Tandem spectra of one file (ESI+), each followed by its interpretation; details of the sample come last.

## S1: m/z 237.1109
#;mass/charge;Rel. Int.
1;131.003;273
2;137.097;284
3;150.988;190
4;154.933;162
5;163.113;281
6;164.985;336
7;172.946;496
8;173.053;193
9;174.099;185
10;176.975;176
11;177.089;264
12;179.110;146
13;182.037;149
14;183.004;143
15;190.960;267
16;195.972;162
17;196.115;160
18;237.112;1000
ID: No confident match or formula. RT = 310 s

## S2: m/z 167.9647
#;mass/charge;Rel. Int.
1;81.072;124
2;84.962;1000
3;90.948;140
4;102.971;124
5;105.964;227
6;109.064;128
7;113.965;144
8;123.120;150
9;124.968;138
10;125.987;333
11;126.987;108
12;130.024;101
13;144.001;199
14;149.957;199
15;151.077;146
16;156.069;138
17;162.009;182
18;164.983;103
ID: Unassigned. RT = 312 s

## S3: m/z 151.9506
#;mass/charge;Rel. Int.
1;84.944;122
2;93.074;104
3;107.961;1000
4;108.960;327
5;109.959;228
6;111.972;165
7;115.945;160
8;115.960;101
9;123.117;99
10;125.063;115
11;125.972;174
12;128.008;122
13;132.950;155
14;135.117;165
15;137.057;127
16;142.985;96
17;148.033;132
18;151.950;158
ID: Likely inorganic or metal-containing ion. Estimated probability 0.65. RT = 312 s

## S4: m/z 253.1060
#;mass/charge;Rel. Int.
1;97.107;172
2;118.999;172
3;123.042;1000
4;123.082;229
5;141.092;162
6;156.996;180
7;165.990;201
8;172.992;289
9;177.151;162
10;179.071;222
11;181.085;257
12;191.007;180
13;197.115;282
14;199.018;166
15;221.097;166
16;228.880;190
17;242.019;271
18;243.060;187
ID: Tentative composition C13H17O5+. The call may need more than this one scan. Some main peaks are unassigned, so the spectrum may be mixed. RT = 310 s

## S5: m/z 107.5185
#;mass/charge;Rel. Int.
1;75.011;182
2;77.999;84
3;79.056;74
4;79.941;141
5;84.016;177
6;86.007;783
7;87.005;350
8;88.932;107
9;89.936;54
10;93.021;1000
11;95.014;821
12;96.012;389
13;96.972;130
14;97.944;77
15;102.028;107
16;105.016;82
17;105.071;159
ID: No annotation. RT = 312 s

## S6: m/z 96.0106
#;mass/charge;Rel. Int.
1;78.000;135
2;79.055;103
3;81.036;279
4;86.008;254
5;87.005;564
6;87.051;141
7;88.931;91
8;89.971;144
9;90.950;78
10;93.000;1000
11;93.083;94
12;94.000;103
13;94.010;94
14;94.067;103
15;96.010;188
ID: Mass differences fit H2O to 78.000. RT = 310 s

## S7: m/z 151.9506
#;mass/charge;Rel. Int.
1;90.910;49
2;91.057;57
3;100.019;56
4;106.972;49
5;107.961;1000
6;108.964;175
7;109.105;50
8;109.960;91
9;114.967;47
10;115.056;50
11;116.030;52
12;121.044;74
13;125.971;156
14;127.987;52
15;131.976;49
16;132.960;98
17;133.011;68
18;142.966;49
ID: Mass differences fit CO2 to 107.961. RT = 311 s

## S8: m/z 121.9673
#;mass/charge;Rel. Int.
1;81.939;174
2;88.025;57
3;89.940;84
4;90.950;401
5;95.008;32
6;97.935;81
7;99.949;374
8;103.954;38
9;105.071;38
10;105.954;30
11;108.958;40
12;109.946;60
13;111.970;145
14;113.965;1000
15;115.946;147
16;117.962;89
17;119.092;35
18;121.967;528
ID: Likely inorganic or metal-containing ion. Estimated probability 0.80. RT = 310 s

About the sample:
MS platform: maXis 4G
Run type: blank
Data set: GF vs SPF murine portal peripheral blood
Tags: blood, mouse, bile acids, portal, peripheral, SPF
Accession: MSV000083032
